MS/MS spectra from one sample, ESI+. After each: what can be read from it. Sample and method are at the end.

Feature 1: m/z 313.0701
84.081 [8] 123.044 [14](C7H7O2+) 160.052 [16](C10H8O2+•) 205.064 [10](C15H9O+) 223.075 [29](C15H11O2+) 233.060 [23](C16H9O2+) 243.065 [9](C14H11O4+) 251.070 [100](C16H11O3+) 267.133 [14] 269.080 [91](C16H13O4+) 295.060 [95](C17H11O5+) 295.096 [24] 295.158 [8] 313.069 [15](C17H13O6+ precursor)
Annotation?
Ion C17H13O6+, likely [M+H]+ of C17H12O6; structure open. This scan alone may not settle the call. Confidence 0.77. tR 509 s.
Possible structures for C17H12O6 [M+H]+ (probability): 0.31 O=C(O)c1cc(-c2ccc(O)c(O)c2)c2cc(O)c(O)cc2c1; 0.69 not listed

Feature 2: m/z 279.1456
114.066 [100](C4H8N3O+) 147.091 [12](C9H11N2+) 150.055 [2] 163.039 [5](C9H7O3+) 166.086 [4](C9H12NO2+) 192.102 [2] 219.064 [2] 233.080 [3] 237.122 [3] 261.078 [2] 261.123 [14]
Annotation?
Tentatively CN(CC(=O)NC(Cc1ccccc1)C(=O)O)C(=N)N or a related isomer (C13H18N4O3, [M+H]+). Confidence 0.67. tR 525 s.
Possible structures for C13H18N4O3 [M+H]+ (probability): 0.67 CN(CC(=O)NC(Cc1ccccc1)C(=O)O)C(=N)N; 0.33 not listed

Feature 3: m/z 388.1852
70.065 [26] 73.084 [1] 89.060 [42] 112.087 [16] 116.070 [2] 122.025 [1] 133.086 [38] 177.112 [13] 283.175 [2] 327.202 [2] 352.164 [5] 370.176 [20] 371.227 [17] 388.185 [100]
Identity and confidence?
Mass differences fit H2O to 370.176, 2 H2O to 352.164. Formula candidates: C20H26N3O5+ (70% of fragment height). Top candidate: [M+H]+ of C20H25N3O5. Under C20H26N3O5+: peaks explained: 370.176 C20H24N3O4+, 352.164 C20H22N3O3+, 116.070 C5H10NO2+, 112.087 C5H10N3+, 70.065 C4H8N+. tR 544 s.

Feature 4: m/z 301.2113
84.081 [14](C5H10N+) 130.086 [20](C6H12NO2+) 142.122 [4](C8H16NO+) 147.044 [4](C9H7O2+) 153.138 [3](C9H17N2+) 154.122 [18](C9H16NO+) 158.117 [3](C8H16NO2+) 199.144 [19](C10H19N2O2+) 217.154 [37](C10H21N2O3+) 255.065 [14] 257.066 [4] 283.058 [3] 283.107 [37] 301.211 [100](C15H29N2O4+ precursor)
Identity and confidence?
Ion formula C15H29N2O4+; adduct and structure open. Likely class: Carboxylic acids and derivatives. Confidence 0.98. tR 532 s.

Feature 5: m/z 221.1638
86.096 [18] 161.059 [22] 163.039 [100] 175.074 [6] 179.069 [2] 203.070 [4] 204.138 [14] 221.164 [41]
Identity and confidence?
Best ion formula, uncertain: C13H21N2O+. This spectrum alone may not be enough to confirm it. Some main peaks are unassigned, so the spectrum may be mixed. tR 534 s.

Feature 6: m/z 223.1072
83.049 [3](C5H7O+) 101.060 [3](C5H9O2+) 109.076 [2](C6H9N2+) 123.055 [7](C6H7N2O+) 162.092 [2](C10H12NO+) 163.039 [2](C9H7O3+) 177.055 [6](C10H9O3+) 177.091 [5] 180.102 [17](C10H14NO2+) 195.066 [4] 205.086 [5] 223.108 [100](C11H15N2O3+ precursor)
What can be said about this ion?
Ion C11H15N2O3+, likely [M+H]+ of C11H14N2O3; structure open. Confidence 0.85. tR 520 s.

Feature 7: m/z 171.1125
55.054 [6](C4H7+) 72.044 [43](C3H6NO+) 72.081 [64](C4H10N+) 79.054 [3] 83.085 [13](C6H11+) 86.096 [49](C5H12N+) 89.071 [100](C3H9N2O+) 125.059 [8](C7H9O2+) 135.044 [11] 143.118 [40](C7H15N2O+) 144.080 [17] 153.055 [9] 154.065 [9] 171.115 [4]
Identity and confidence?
Ion C8H15N2O2+, likely [M+H]+ of C8H14N2O2; structure open. Likely class: Carboxylic acids and derivatives. Confidence 0.85. tR 535 s.
Possible structures for C8H14N2O2 [M+H]+ (probability): 0.18 2-methyl-5-propan-2-yl-2,5-dihydropyrazine-3,6-diol, CC1N=C(O)C(C(C)C)N=C1O; 0.82 not listed

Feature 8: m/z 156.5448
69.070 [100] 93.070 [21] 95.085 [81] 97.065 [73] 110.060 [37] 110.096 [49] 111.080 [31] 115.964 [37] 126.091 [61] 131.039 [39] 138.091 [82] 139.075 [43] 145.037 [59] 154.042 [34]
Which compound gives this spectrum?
Not annotated. tR 533 s.

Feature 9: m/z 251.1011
120.081 [2] 130.065 [2] 158.060 [6](C10H8NO+) 173.071 [1] 177.811 [1] 189.065 [2] 205.049 [1] 205.097 [6](C11H13N2O2+) 207.076 [14](C10H11N2O3+) 215.080 [2] 221.092 [2] 233.092 [57](C12H13N2O3+) 237.051 [1] 251.102 [100](C12H15N2O4+ precursor)
What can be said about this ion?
Ion C12H15N2O4+, likely [M+H]+ of C12H14N2O4; structure open. Confidence 0.83. tR 496 s.

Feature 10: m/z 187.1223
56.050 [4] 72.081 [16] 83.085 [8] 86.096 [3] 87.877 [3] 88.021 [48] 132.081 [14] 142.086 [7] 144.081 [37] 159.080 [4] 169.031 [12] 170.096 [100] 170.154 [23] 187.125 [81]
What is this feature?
Mass differences fit NH3 to 170.096. Small ions: 170.096 C12H12N+, 144.081 C10H10N+, 132.081 C9H10N+, 83.085 C6H11+, 72.081 C4H10N+. tR 544 s.

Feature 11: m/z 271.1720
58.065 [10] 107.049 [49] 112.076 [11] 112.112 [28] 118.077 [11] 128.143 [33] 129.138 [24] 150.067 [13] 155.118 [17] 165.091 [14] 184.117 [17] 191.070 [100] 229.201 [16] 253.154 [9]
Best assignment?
Small ions: 129.138 C7H17N2+, 112.112 C7H14N+, 58.065 C3H8N+. tR 520 s.

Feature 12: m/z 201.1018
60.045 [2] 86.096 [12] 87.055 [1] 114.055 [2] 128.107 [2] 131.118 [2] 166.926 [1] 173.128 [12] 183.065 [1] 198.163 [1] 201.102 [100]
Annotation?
Best ion formula, uncertain: C12H13N2O+. May be an in-source fragment. tR 520 s.

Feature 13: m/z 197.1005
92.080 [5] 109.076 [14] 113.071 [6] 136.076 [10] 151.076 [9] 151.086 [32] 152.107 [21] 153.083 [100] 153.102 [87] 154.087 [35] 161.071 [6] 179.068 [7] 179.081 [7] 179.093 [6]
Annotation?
Small ions: 113.071 C5H9N2O+. tR 495 s.

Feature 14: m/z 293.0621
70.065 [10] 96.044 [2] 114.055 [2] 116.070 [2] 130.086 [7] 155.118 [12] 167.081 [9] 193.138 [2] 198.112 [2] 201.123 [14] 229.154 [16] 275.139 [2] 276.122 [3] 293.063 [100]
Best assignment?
Small ions: 70.065 C4H8N+. Possible markers: 70.065 (proline immonium). tR 488 s.

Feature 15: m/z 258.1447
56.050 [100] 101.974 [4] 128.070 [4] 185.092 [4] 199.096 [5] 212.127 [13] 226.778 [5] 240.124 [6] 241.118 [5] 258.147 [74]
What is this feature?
Formula candidates: C11H20N3O4+ (77% of fragment height). Top candidate: [M+H]+ of C11H19N3O4. Under C11H20N3O4+: fragments: 241.118 C11H17N2O4+, 199.096 C10H15O4+, 128.070 C6H10NO2+, 56.050 C3H6N+. tR 502 s.

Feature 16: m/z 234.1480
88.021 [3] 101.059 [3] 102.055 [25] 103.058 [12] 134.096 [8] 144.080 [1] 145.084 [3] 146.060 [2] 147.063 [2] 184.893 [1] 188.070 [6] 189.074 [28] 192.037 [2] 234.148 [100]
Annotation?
Best ion formula, uncertain: C14H20NO2+. Another ion of the same compound would help confirm this. tR 523 s.

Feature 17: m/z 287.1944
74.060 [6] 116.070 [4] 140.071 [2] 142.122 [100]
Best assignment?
Small ions: 142.122 C8H16NO+, 74.060 C3H8NO+. tR 522 s.

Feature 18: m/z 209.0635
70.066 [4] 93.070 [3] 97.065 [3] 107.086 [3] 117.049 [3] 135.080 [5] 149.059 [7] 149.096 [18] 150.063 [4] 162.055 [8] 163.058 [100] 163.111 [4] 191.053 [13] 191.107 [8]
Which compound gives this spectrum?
Best ion formula, uncertain: C10H10NO4+. The selected precursor is its M+1 isotope peak. tR 538 s.

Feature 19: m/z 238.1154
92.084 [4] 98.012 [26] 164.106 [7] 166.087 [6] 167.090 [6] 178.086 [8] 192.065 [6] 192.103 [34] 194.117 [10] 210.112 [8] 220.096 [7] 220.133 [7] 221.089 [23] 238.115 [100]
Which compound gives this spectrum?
Mass differences fit NH3 to 221.089. tR 493 s.

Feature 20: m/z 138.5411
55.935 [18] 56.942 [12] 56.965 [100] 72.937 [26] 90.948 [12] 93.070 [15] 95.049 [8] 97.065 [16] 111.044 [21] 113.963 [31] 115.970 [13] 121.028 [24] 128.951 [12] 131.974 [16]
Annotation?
Unknown. tR 548 s.

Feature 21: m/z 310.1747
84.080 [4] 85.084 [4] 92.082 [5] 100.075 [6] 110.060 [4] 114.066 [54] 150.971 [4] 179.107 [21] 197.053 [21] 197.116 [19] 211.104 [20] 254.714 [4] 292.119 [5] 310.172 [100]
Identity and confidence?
Small ions: 114.066 C4H8N3O+, 110.060 C6H8NO+, 100.075 C5H10NO+, 84.080 C5H10N+. tR 535 s.

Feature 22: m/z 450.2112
151.039 [2] 195.065 [100](C10H11O4+) 391.138 [22](C20H23O8+) 450.214 [18](C23H32NO8+ precursor)
Best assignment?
Ion C23H32NO8+, likely [M]+ of C23H32NO8; structure open. Likely class: Benzene and substituted derivatives. Confidence 0.84. tR 506 s.
Possible structures for C23H32NO8 [M]+ (probability): 0.20 COc1cc(C(O)C(CO)Oc2ccc(C(=O)OCC[N+](C)(C)C)cc2OC)ccc1O (in silico); 0.80 not listed

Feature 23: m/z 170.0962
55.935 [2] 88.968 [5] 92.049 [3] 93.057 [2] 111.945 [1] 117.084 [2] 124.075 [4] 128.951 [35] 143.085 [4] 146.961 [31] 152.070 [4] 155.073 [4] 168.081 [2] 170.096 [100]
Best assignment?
Best ion formula, uncertain: C12H12N+. tR 543 s.

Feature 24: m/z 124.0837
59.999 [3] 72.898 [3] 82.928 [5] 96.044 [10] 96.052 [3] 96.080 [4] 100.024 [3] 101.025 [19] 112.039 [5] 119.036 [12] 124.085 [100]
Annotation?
Mass differences fit C2H4 to 96.052. tR 495 s.

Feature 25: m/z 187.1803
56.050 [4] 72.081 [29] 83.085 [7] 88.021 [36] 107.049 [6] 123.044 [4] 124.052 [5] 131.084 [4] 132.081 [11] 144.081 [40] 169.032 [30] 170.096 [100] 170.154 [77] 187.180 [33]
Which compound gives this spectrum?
Ion C10H23N2O+, likely [M+H]+ of C10H22N2O; structure open. tR 542 s.

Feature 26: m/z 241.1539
70.065 [100](C4H8N+) 197.092 [3] 241.155 [43](C12H21N2O3+ precursor)
What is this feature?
Best ion formula, uncertain: C12H21N2O3+. Likely class: Carboxylic acids and derivatives. Confidence 0.83. tR 535 s.

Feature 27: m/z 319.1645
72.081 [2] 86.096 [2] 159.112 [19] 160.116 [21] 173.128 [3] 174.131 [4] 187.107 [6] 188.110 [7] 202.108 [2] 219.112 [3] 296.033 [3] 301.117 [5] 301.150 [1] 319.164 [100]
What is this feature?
Best ion formula, uncertain: C17H23N2O4+. Another ion of the same compound would help confirm this. tR 535 s.

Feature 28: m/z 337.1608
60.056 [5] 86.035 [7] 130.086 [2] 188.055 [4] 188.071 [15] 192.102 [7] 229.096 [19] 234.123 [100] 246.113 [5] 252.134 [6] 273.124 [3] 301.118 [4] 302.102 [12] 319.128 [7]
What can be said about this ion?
No annotation. tR 500 s.

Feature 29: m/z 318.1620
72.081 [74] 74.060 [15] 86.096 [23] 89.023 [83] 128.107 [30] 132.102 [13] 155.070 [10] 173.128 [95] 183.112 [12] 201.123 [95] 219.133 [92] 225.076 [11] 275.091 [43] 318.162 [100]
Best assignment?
Small ions: 173.128 C8H17N2O2+, 132.102 C6H14NO2+, 128.107 C7H14NO+, 89.023 C3H5O3+, 86.096 C5H12N+, 74.060 C3H8NO+, 72.081 C4H10N+. Possible markers: 86.096 (leucine or isoleucine immonium). tR 495 s.

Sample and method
Organism: Homo sapiens
Preparation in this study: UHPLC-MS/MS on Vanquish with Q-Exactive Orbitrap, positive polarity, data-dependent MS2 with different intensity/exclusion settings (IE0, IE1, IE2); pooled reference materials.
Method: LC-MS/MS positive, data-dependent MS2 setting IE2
Extract: lyophilized
Treatment: omnivore diet
Material: stool
Study: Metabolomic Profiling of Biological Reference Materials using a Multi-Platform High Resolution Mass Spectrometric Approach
Keywords: Metabolomics, Biofluid
